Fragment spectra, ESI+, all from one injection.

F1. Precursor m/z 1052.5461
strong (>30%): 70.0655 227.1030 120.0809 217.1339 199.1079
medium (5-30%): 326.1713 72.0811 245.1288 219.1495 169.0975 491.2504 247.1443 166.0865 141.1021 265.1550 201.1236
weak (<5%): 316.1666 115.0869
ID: [M+H]+ of C55H73N9O12; a weak lead is CC(NC(=O)C(NC(=O)C(N)Cc1ccccc1)C(C)C)C(=O)N1CCCC1C(=O)NC(Cc1ccccc1)C(=O)N1CCCC1C(=O)NC(CCC(=O)O)C(=O)NC(C(=O)NC(Cc1ccccc1)C(=O)O)C(C)C or something close to it. Class: Carboxylic acids and derivatives. (p = 0.64). Observed at 250 s.
Annotated peaks: 70.0655: C4H8N+; 72.0811: C4H10N+; 120.0809: C8H10N+; 141.1021: C7H13N2O+; 166.0865: C9H12NO2+; 169.0975: C8H13N2O2+; 199.1079: C9H15N2O3+; 201.1236: C9H17N2O3+; 217.1339: C13H17N2O+; 219.1495: C13H19N2O+; 227.1030: C10H15N2O4+; 245.1288: C14H17N2O2+; 247.1443: C14H19N2O2+; 265.1550: C14H21N2O3+; 316.1666: C17H22N3O3+; 326.1713: C15H24N3O5+
Candidates for C55H73N9O12 [M+H]+, with the chance of each: CC(NC(=O)C(NC(=O)C(N)Cc1ccccc1)C(C)C)C(=O)N1CCCC1C(=O)NC(Cc1ccccc1)C(=O)N1CCCC1C(=O)NC(CCC(=O)O)C(=O)NC(C(=O)NC(Cc1ccccc1)C(=O)O)C(C)C, p=0.64; not listed, p=0.36

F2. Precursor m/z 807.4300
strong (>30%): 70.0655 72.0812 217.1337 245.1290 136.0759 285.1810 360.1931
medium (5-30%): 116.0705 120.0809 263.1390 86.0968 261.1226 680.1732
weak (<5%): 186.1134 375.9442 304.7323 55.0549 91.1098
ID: Ion formula probably C42H59N6O10+. (p = 0.83). Observed at 258 s.
Annotated peaks: 70.0655: C4H8N+; 72.0812: C4H10N+; 86.0968: C5H12N+; 116.0705: C5H10NO2+; 120.0809: C8H10N+; 136.0759: C8H10NO+; 186.1134: C9H16NO3+; 217.1337: C13H17N2O+; 245.1290: C14H17N2O2+; 263.1390: C14H19N2O3+; 285.1810: C14H25N2O4+; 360.1931: C19H26N3O4+

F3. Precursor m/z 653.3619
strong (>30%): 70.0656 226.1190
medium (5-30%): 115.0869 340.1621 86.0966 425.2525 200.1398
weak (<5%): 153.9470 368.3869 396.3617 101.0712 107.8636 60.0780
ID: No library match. Formula: undetermined. By mass alone: 115.0869 C5H11N2O+, 86.0966 C5H12N+, 70.0656 C4H8N+. Commonly read as 86.0966 (leucine or isoleucine immonium), 70.0656 (proline immonium), though other structures fit. Observed at 262 s.

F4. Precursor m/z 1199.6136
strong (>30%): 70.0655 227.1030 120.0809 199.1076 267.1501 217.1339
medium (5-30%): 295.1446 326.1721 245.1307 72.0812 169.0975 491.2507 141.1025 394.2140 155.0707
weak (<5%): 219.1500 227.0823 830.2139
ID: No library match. Formula: undetermined. By mass alone: 169.0975 C8H13N2O2+, 155.0707 C8H11O3+, 141.1025 C7H13N2O+, 120.0809 C8H10N+, 72.0812 C4H10N+, 70.0655 C4H8N+. Commonly read as 120.0809 (phenylalanine immonium), 70.0655 (proline immonium), though other structures fit. Observed at 268 s.

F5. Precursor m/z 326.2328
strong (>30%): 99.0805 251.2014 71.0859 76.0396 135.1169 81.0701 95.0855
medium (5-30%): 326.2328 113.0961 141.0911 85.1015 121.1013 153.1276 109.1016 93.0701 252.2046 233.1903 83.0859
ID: A weak lead: FA 16:2;O amide of glycine, C18H31NO4, [M+H]+. (p = 0.52). Observed at 272 s.
Annotated peaks: 71.0859: C5H11+; 76.0396: C2H6NO2+; 81.0701: C6H9+; 83.0859: C6H11+; 85.1015: C6H13+; 93.0701: C7H9+; 95.0855: C7H11+; 99.0805: C6H11O+; 109.1016: C8H13+; 113.0961: C7H13O+; 121.1013: C9H13+; 135.1169: C10H15+; 141.0911: C8H13O2+; 153.1276: C10H17O+; 233.1903: C16H25O+ (loss of C2H7NO3); 251.2014: C16H27O2+ (loss of C2H5NO2); 326.2328: C18H32NO4+ (precursor)

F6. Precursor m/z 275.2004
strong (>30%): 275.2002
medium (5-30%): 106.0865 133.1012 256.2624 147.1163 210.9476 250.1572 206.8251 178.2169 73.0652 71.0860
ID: The ion is C18H27O2+. This scan alone may not settle the call. Observed at 374 s.

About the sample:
Species: Homo sapiens
Instrument: Q Exactive
Preparation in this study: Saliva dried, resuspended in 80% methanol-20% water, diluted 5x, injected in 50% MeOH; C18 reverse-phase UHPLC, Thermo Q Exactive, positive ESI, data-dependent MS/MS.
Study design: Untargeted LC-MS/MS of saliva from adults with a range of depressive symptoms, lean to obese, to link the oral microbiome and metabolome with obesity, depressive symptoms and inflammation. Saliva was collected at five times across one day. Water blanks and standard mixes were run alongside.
Run details: extract: 80% methanol; material: saliva; time: waking
Study: SEED - Saliva Dataset
Tags: saliva, human, SEED
Repository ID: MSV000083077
